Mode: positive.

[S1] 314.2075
strong (>30%): 116.071 [C5H10NO2+] 171.149 [C9H19N2O+]
medium (5-30%): 199.144 [C10H19N2O2+]
Interpretation: [M+H]+ of C15H27N3O4; a weak lead is Val-Val-Pro, CC(C)C(N)C(=O)NC(C(=O)N1CCCC1C(=O)O)C(C)C or something close to it. Class: Carboxylic acids and derivatives. (p = 0.67). Eluted at 1.0 min.
Possible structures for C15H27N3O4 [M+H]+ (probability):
Val-Val-Pro, CC(C)C(N)C(=O)NC(C(=O)N1CCCC1C(=O)O)C(C)C 67%
something else 33%

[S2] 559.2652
strong (>30%): 163.112 [C11H15O+] 121.101 [C9H13+] 135.117 [C10H15+] 195.138 [C12H19O2+]
medium (5-30%): 204.066 [C11H10NO3+] 299.258 119.086 [C9H11+] 109.029 [C6H5O2+] 145.101 [C11H13+] 164.115 107.086 [C8H11+]
weak (<5%): 312.087 [C17H14NO5+]
Interpretation: Tentative composition C29H39N2O9+. (p = 0.72). Eluted at 6.9 min.

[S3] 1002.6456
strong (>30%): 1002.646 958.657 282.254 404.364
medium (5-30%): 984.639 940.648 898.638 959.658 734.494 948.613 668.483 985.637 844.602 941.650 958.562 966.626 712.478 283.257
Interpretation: Neutral losses: H2O to 984.639, CO2 to 958.657. No formula scored well. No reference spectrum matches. Eluted at 5.4 min.

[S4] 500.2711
strong (>30%): 185.129 [C9H17N2O2+] 157.134 [C8H17N2O+] 314.171 [C14H24N3O5+] 116.071 [C5H10NO2+] 187.108 [C8H15N2O3+]
medium (5-30%): 201.087 [C8H13N2O4+] 385.208 [C17H29N4O6+] 215.140 [C10H19N2O3+] 342.166 [C15H24N3O6+] 158.137
weak (<5%): 272.124 [C11H18N3O5+] 186.132 339.203
Interpretation: Ion C22H38N5O8+, likely [M+H]+ of C22H37N5O8; structure open. (p = 0.75). Eluted at 2.1 min.

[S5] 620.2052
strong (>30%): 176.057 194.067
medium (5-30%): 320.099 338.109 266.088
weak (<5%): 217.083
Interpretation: Tentative composition C22H38NO19+. A better scan would help confirm this. Eluted at 0.6 min.

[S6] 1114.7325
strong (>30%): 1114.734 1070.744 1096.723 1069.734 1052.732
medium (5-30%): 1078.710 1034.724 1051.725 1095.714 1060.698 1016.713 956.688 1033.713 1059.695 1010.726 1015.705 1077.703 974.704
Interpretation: Neutral losses: H2O to 1096.723, 2 H2O to 1078.710, CO2 to 1070.744, 3 H2O to 1060.698. No formula scored well. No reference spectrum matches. Eluted at 6.6 min.

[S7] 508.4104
strong (>30%): 282.254 [C16H32N3O+] 404.364 [C25H46N3O+] 490.400 [C29H52N3O3+ (loss of H2O)] 472.390 [C29H50N3O2+ (loss of 2 H2O)]
medium (5-30%): 508.410 [C29H54N3O4+ precursor] 405.367 491.404 283.257 473.393 432.359 [C26H46N3O2+ (loss of C3H8O2)]
weak (<5%): 123.081 [C8H11O+]
Interpretation: Tentative composition C29H54N3O4+. (p = 0.89). Eluted at 5.6 min.

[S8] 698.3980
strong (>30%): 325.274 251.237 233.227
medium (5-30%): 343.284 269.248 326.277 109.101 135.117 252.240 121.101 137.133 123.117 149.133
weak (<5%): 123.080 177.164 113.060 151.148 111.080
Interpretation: Small ions: 149.133 C11H17+, 137.133 C10H17+, 135.117 C10H15+, 123.117 C9H15+, 121.101 C9H13+, 109.101 C8H13+. Tentative formulas, best first: C32H60NO15+ (91% of fragment height). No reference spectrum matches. Eluted at 7.2 min.

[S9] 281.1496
strong (>30%): 136.076 [C8H10NO+] 182.081 [C9H12NO3+ (loss of C5H9NO)] 281.150 [C14H21N2O4+ precursor]
medium (5-30%): 120.081 [C8H10N+] 165.055 [C9H9O3+] 235.144 [C13H19N2O2+ (loss of CH2O2)]
weak (<5%): 130.050 [C5H8NO3+] 112.051 137.079
Interpretation: Ion C14H21N2O4+, likely [M+H]+ of C14H20N2O4; structure open. Class: Carboxylic acids and derivatives. (p = 0.96). Eluted at 0.6 min.
Possible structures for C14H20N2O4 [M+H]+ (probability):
Val-Tyr, CC(C)C(N)C(=O)NC(Cc1ccc(O)cc1)C(=O)O 13%
2-(5-aminopentanoylamino)-3-(4-hydroxyphenyl)propanoic acid, NCCCCC(=O)NC(Cc1ccc(O)cc1)C(=O)O 9%
Tyrosyl-Valine, CC(C)C(NC(=O)C(N)Cc1ccc(O)cc1)C(=O)O 6%
something else 72%

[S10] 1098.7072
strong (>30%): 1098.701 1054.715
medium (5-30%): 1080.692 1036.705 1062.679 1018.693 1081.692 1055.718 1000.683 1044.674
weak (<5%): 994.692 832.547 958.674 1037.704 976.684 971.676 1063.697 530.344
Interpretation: Neutral losses: CO2 to 1054.715, 3 H2O to 1044.674. No formula scored well. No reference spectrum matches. Eluted at 6.0 min.

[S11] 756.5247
strong (>30%): 185.117 [C10H17O3+] 671.452 [C40H63O8+ (loss of CH11NO3)] 461.327 [C28H45O5+]
medium (5-30%): 653.443 [C40H61O7+] 265.180 [C16H25O3+] 125.096 [C8H13O+] 689.465 [C40H65O9+ (loss of CH9NO2)] 672.457 127.112 [C8H15O+] 237.149 [C14H21O3+] 529.351 207.138 [C13H19O2+] 107.086 [C8H11+] 167.107 [C10H15O2+] 109.101 [C8H13+] 443.316 149.096 [C10H13O+] 656.462 [C40H64O7+•]
Interpretation: [M+NH4]+ of C41H70O11; a weak lead is COCC1(O)OC(C2CC(C)C(C3(C)CCC(C4(C)CC(C)C5(OC(CC6CCC(C)C(C(C)C(=O)O)O6)CC(OC)C5C)O4)O3)O2)C(C)CC1C or something close to it. (p = 0.51). Eluted at 10.0 min.
Possible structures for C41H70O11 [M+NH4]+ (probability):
COC(=O)C(C)C1OC(CC2CC(OC)C(C)C3(O2)OC(C)(C2CCC(C)(C4OC(C5OC(O)(CO)C(C)CC5C)CC4C)O2)CC3C)CCC1C (in silico) 6%
COC1CC(CC2CCC(C)C(C(C)C(=O)O)O2)OC2(OC(C)(C3CCC(C)(C4OC(C5OC(CO)(OC)C(C)CC5C)CC4C)O3)CC2C)C1C 5%
COCC1(O)OC(C2CC(C)C(C3(C)CCC(C4(C)CC(C)C5(OC(CC6CCC(C)C(C(C)C(=O)O)O6)CC(OC)C5C)O4)O3)O2)C(C)CC1C 4%
something else 85%

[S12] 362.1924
strong (>30%): 215.139 [C10H19N2O3+] 243.134 [C11H19N2O4+] 231.098 [C9H15N2O5+]
medium (5-30%): 213.087 [C9H13N2O4+] 120.066 [C4H10NO3+] 186.168 116.071 [C5H10NO2+] 197.128 [C10H17N2O2+] 185.165 [C10H21N2O+] 201.123 [C9H17N2O3+] 281.022 102.055 [C4H8NO2+] 326.171 [C15H24N3O5+ (loss of 2 H2O)] 344.182 [C15H26N3O6+ (loss of H2O)] 249.108 [C9H17N2O6+] 187.144 [C9H19N2O2+]
weak (<5%): 216.143 148.061 [C5H10NO4+]
Interpretation: [M+H]+ of C15H27N3O7; a weak lead is Leu-Glu-Thr, CC(C)CC(N)C(=O)NC(CCC(=O)O)C(=O)NC(C(=O)O)C(C)O or something close to it. (p = 0.51). Eluted at 0.6 min.
Possible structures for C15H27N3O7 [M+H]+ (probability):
Leu-Glu-Thr, CC(C)CC(N)C(=O)NC(CCC(=O)O)C(=O)NC(C(=O)O)C(C)O 7%
Ile-Glu-Thr, CCC(C)C(N)C(=O)NC(CCC(=O)O)C(=O)NC(C(=O)O)C(C)O 4%
something else 89%

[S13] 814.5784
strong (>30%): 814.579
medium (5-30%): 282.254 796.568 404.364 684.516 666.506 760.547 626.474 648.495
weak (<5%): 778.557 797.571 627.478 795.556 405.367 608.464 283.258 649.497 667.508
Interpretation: Neutral losses: H2O to 796.568, 2 H2O to 778.557, 3 H2O to 760.547. No formula scored well. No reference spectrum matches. Eluted at 5.2 min.

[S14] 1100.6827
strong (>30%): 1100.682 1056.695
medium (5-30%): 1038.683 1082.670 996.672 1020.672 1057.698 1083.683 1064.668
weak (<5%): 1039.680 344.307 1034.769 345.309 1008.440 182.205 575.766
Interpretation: Neutral losses: H2O to 1082.670, CO2 to 1056.695. No formula scored well. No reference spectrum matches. Eluted at 5.1 min.

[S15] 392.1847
strong (>30%): 215.139 [C10H19N2O3+] 243.134 [C11H19N2O4+] 261.091 [C10H17N2O4S+]
medium (5-30%): 249.160 [C14H21N2O2+] 116.071 [C5H10NO2+] 150.058 [C5H12NO2S+] 136.076 [C8H10NO+] 216.143 213.087 [C9H13N2O4+] 167.082 [C8H11N2O2+]
weak (<5%): 279.101 [C10H19N2O5S+] 102.055 [C4H8NO2+] 243.080 [C10H15N2O3S+] 197.128 [C10H17N2O2+] 215.085 [C9H15N2O2S+]
Interpretation: [M+H]+ of C16H29N3O6S; a weak lead is Leu-Glu-Met, CSCCC(NC(=O)C(CCC(=O)O)NC(=O)C(N)CC(C)C)C(=O)O or something close to it. (p = 0.50). Eluted at 2.0 min.

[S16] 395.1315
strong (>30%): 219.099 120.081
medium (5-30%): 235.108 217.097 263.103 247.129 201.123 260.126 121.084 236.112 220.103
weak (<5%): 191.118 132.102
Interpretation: Neutral losses: C6H8O6 to 219.099. Small ions: 120.081 C8H10N+. Commonly read as 120.081 (phenylalanine immonium), though other structures fit. No formula scored well. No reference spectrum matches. Eluted at 3.0 min.

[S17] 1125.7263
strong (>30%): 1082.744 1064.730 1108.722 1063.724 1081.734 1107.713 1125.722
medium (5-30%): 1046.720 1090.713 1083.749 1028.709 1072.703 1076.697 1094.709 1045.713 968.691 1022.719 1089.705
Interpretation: Tentative composition C59H102N3O17+. The selected precursor is its M+1 isotope peak. Eluted at 6.7 min.

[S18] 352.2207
strong (>30%): 352.221 [C16H31N3NaO4+ precursor] 159.113 [C7H15N2O2+]
medium (5-30%): 239.137 [C10H20N2NaO3+] 136.076 [C8H10NO+] 187.108 [C8H15N2O3+] 154.084 [C6H13NNaO2+] 166.086 [C9H12NO2+] 253.118
weak (<5%): 120.081 [C8H10N+] 221.092 253.152 [C11H22N2NaO3+ (loss of C5H9NO)] 150.053 [C6H9NNaO2+] 193.097 [C10H13N2O2+] 189.123 [C8H17N2O3+] 207.113 160.116 221.126 [C10H18N2NaO2+] 140.068 [C5H11NNaO2+]
Interpretation: Tentative composition C16H31N3NaO4+. (p = 0.66). Eluted at 2.3 min.

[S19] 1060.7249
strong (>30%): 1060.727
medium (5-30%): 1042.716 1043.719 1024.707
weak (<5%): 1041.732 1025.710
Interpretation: Neutral losses: H2O to 1042.716, 2 H2O to 1024.707. No formula scored well. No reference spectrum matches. Eluted at 5.7 min.

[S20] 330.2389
strong (>30%): 185.165 [C10H21N2O+] 213.160 [C11H21N2O2+]
medium (5-30%): 217.155 [C10H21N2O3+] 186.168
Interpretation: [M+H]+ of C16H31N3O4; a weak lead is Ile-Val-Val, CCC(C)C(N)C(=O)NC(C(=O)NC(C(=O)O)C(C)C)C(C)C or something close to it. Class: Polypeptides. (p = 0.52). Eluted at 2.2 min.
Possible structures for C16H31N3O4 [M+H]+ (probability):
Ile-Val-Val, CCC(C)C(N)C(=O)NC(C(=O)NC(C(=O)O)C(C)C)C(C)C 21%
Leu-Val-Val, CC(C)CC(N)C(=O)NC(C(=O)NC(C(=O)O)C(C)C)C(C)C 19%
Val-Leu-Val, CC(C)CC(NC(=O)C(N)C(C)C)C(=O)NC(C(=O)O)C(C)C 3%
something else 57%

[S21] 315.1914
strong (>30%): 159.077 [C6H11N2O3+] 296.233
medium (5-30%): 139.112 [C9H15O+] 113.071 [C5H9N2O+] 115.087 [C5H11N2O+] 114.055 [C5H8NO2+] 121.101 [C9H13+] 297.181 [C15H25N2O4+ (loss of H2O)] 297.237 240.196 [C14H26NO2+ (loss of CHNO3)] 111.117 [C8H15+]
Interpretation: Tentative composition C15H27N2O5+. (p = 0.75). Eluted at 3.3 min.

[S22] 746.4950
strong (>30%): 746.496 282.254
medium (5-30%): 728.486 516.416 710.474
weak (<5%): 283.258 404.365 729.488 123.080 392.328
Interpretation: Neutral losses: H2O to 728.486, 2 H2O to 710.474. Tentative formulas, best first: C41H68N3O9+ (85% of fragment height). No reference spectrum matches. Eluted at 5.5 min.

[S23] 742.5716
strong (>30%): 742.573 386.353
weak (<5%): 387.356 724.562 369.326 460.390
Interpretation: Tentative formulas, best first: C44H76N3O6+ (100% of fragment height). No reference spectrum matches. Eluted at 5.8 min.

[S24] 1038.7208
strong (>30%): 1038.719 [C56H100N3O14+ precursor] 1020.710 [C56H98N3O13+ (loss of H2O)]
medium (5-30%): 1002.699 [C56H96N3O12+ (loss of 2 H2O)] 1021.712 984.687 [C56H94N3O11+ (loss of 3 H2O)] 1019.700 [C56H97N3O13+•] 1003.705
weak (<5%): 966.679 [C56H92N3O10+ (loss of H8O4)] 386.354 [C25H44N3+] 985.694 [C53H97N2O14+ (loss of C3H3N)]
Interpretation: Tentative composition C56H100N3O14+. This ion alone may not settle the call. (p = 0.73). Eluted at 5.8 min.

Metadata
Species: Streptomyces sp.
Acquired on: Q Exactive
Extract: methanol
Medium: ISP-2 agar
Material: culture extract
Time: 14 days
Method: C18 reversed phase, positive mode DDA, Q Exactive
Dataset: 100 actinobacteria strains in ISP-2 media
